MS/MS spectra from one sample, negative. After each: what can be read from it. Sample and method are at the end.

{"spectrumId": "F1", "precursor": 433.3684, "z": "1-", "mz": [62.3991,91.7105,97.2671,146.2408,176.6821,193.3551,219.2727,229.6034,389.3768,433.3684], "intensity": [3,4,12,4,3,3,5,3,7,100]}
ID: The ion is C28H49O3-. A better scan would help confirm this. Observed at 13.7 min. Energy setting: 21.5.

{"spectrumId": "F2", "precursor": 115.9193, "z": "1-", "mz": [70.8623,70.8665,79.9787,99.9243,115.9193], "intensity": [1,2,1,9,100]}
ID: Reads as inorganic or metal-containing ion. A better scan would help confirm this. Observed at 12.9 min. Energy setting: 21.5.

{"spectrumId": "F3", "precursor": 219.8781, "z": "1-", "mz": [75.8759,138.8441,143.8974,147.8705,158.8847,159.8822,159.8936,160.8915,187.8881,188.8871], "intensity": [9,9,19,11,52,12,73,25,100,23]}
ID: Reads as inorganic or metal-containing ion. Observed at 12.8 min. Energy setting: 21.5.

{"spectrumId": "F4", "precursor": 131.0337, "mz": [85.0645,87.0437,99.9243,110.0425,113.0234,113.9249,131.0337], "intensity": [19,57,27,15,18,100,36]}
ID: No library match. No confident formula. Neutral losses: CO2 to 87.0437. The spectrum may be mixed. Observed at 12.7 min. Energy setting: 21.5.

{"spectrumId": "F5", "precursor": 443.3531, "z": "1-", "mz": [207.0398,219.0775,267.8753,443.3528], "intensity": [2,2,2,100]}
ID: Best ion formula, uncertain: C29H47O3-. Observed at 13.9 min. Energy setting: 21.5.

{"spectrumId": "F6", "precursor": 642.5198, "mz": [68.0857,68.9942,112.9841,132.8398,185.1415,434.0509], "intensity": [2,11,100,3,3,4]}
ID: Reads as inorganic or metal-containing ion. A better scan would help confirm this. Observed at 13.1 min. Energy setting: 21.5.

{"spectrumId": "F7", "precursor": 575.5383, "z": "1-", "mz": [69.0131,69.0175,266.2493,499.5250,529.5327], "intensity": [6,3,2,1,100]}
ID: Reads as inorganic or metal-containing ion. A better scan would help confirm this. Observed at 13.2 min. Energy setting: 21.5.

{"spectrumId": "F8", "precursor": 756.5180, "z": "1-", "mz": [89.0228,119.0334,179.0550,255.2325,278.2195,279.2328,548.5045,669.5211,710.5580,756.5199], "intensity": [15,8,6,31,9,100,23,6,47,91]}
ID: Probably PE 36:3;O, C41H76NO9P, as [M-H]-. Observed at 12.4 min. Energy setting: 21.5.
Annotated peaks: 179.0550 = C6H11O6- | 255.2325 = C16H31O2- | 279.2328 = C18H31O2- | 548.5045 = C35H66NO3- | 669.5211 = C39H74O6P- (C2HNO3 lost) | 756.5199 = C41H75NO9P- (precursor)

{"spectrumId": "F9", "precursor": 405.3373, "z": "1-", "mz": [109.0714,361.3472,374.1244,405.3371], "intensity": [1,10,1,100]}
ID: Ion C26H45O3-, likely [M-H]- of C26H46O3; structure open. Observed at 12.4 min. Energy setting: 21.5.
Annotated peaks: 361.3472 = C25H45O- (CO2 lost) | 405.3371 = C26H45O3- (precursor)

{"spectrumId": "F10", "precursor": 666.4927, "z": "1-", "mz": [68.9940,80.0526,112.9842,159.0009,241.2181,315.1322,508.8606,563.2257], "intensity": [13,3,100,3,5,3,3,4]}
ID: Best ion formula, uncertain: C36H69NNaO8-. Another ion of the same compound would help confirm this. Observed at 12.3 min. Energy setting: 21.5.

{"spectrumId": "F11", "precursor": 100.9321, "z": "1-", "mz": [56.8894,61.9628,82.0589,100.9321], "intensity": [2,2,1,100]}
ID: Reads as inorganic or metal-containing ion. A better scan would help confirm this. Observed at 13.9 min. Energy setting: 21.5.

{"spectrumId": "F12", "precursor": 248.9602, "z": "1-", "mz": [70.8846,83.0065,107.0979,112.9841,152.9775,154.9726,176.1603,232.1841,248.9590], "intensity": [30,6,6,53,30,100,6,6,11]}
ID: Reads as inorganic or metal-containing ion. Observed at 14.4 min. Energy setting: 21.5.

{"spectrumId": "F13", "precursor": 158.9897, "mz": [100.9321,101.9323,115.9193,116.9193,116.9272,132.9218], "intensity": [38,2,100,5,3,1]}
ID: Reads as inorganic or metal-containing ion. The spectrum may be mixed. Observed at 14.0 min. Energy setting: 21.5.

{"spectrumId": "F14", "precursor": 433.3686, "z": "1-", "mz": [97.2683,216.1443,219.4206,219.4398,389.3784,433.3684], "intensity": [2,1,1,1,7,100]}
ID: The ion is C28H49O3-. A better scan would help confirm this. Observed at 14.4 min. Energy setting: 21.5.
Annotated peaks: 389.3784 = C27H49O- (CO2 lost) | 433.3684 = C28H49O3- (precursor)

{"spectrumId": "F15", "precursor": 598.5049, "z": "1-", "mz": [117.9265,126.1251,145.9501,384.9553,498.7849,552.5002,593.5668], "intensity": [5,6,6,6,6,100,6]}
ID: Best ion formula, uncertain: C35H68NO6-. Observed at 13.5 min. Energy setting: 21.5.
Annotated peaks: 552.5002 = C34H66NO4- (CH2O2 lost)

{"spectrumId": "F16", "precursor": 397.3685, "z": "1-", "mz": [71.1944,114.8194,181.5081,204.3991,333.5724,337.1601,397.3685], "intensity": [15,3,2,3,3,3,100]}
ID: Best ion formula, uncertain: C25H49O3-. A better scan would help confirm this. Observed at 13.1 min. Energy setting: 21.5.

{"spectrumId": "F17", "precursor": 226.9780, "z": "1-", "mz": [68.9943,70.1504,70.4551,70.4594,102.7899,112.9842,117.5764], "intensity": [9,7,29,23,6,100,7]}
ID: Reads as inorganic or metal-containing ion. A better scan would help confirm this. Observed at 13.3 min. Energy setting: 21.5.

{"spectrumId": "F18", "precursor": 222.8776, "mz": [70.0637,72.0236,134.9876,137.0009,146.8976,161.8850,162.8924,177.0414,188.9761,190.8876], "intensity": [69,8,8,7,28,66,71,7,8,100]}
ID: Reads as inorganic or metal-containing ion. Observed at 13.5 min. Energy setting: 21.5.

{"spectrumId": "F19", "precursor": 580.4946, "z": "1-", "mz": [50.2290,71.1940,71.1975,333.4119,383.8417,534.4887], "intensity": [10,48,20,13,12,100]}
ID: The ion is C35H66NO5-. Observed at 13.2 min. Energy setting: 21.5.
Annotated peaks: 534.4887 = C34H64NO3- (CH2O2 lost)

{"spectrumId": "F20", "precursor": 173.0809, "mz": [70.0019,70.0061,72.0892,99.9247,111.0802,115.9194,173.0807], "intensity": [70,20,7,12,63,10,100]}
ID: Reads as inorganic or metal-containing ion. A better scan would help confirm this. Observed at 14.3 min. Energy setting: 21.5.

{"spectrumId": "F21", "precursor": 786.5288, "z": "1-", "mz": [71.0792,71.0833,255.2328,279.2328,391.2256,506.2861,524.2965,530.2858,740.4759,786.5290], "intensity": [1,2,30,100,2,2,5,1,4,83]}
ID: Ion C42H77NO10P-, likely [M-H]- of C42H78NO10P; structure open. Observed at 13.1 min. Energy setting: 21.5.
Candidates for C42H78NO10P [M-H]-, with the chance of each: 0.07 CCCCCC=CCC=CCCCCCCCC(=O)OC(COC(=O)CCCCCCCCCCCCCCC)COP(=O)(O)OCCNC(C)C(=O)O | 0.04 CCCCCC=CCC=CCCCCCCCC(=O)OC(COC(=O)CCCCCCCCCCCCCCC)COP(=O)(O)OCCNC(=O)OCC (in silico) | 0.89 something else
Annotated peaks: 255.2328 = C16H31O2- | 279.2328 = C18H31O2- | 786.5290 = C42H77NO10P- (precursor)

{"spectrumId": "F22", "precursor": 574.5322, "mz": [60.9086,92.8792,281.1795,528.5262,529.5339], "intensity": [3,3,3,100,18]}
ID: Reads as inorganic or metal-containing ion. Observed at 13.3 min. Energy setting: 21.5.

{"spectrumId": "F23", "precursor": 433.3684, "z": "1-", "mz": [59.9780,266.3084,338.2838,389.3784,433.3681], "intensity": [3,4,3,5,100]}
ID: Best ion formula, uncertain: C28H49O3-. Observed at 13.5 min. Energy setting: 21.5.

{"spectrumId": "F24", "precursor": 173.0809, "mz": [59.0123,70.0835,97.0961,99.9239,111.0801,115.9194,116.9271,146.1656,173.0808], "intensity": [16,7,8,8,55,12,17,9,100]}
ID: Reads as inorganic or metal-containing ion. A better scan would help confirm this. Observed at 12.8 min. Energy setting: 21.5.

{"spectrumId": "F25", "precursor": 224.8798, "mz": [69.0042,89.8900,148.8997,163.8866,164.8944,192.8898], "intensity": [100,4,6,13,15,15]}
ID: Reads as inorganic or metal-containing ion. A better scan would help confirm this. Observed at 13.5 min. Energy setting: 21.5.

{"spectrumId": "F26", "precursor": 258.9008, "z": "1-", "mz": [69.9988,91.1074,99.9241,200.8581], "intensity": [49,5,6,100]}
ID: Reads as inorganic or metal-containing ion. Observed at 14.1 min. Energy setting: 21.5.

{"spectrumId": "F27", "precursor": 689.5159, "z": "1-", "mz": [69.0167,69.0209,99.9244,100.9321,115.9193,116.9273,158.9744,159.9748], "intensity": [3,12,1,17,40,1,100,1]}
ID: Reads as inorganic or metal-containing ion. Observed at 13.3 min. Energy setting: 21.5.

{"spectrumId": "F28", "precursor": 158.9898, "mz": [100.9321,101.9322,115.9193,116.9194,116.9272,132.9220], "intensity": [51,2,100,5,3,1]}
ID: Reads as inorganic or metal-containing ion. The spectrum may be mixed. Observed at 12.7 min. Energy setting: 21.5.

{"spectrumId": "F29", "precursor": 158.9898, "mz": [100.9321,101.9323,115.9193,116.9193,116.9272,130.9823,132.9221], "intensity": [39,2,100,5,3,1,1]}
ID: Reads as inorganic or metal-containing ion. The spectrum may be mixed. Observed at 14.4 min. Energy setting: 21.5.

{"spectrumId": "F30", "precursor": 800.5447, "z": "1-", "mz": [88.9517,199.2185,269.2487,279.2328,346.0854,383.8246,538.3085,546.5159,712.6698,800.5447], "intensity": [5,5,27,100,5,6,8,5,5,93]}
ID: Probably PS 37:2, C43H80NO10P, as [M-H]-. Observed at 13.8 min. Energy setting: 21.5.
Annotated peaks: 269.2487 = C17H33O2- | 279.2328 = C18H31O2- | 346.0854 = C17H17NO5P- | 800.5447 = C43H79NO10P- (precursor)

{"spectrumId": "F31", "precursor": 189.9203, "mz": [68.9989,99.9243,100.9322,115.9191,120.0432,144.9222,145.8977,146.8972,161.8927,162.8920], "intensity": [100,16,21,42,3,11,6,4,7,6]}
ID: Reads as inorganic or metal-containing ion. Observed at 13.3 min. Energy setting: 21.5.

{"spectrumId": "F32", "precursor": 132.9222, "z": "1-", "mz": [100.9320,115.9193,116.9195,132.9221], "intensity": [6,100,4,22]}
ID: Reads as inorganic or metal-containing ion. A better scan would help confirm this. Observed at 14.0 min. Energy setting: 21.5.

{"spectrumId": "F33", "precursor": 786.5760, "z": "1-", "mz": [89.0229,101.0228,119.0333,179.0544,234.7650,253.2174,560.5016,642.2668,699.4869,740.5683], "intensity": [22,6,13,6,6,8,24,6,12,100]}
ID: The ion is C43H80NO11-. A better scan would help confirm this. Observed at 12.6 min. Energy setting: 21.5.
Annotated peaks: 253.2174 = C16H29O2- | 740.5683 = C42H78NO9- (CH2O2 lost)

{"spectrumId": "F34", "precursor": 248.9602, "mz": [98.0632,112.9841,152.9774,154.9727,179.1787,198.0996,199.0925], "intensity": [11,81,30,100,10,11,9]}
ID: Reads as inorganic or metal-containing ion. Observed at 12.8 min. Energy setting: 21.5.

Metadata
Species: Solanum lycopersicum
Instrument: Thermo Q Exactive Plus Orbitrap
Extract: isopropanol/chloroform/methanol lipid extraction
Treatment: hypoxia (48 h waterlogging)
Material: roots
Strain: Moneymaker
Method: C30 reversed phase, negative mode
Run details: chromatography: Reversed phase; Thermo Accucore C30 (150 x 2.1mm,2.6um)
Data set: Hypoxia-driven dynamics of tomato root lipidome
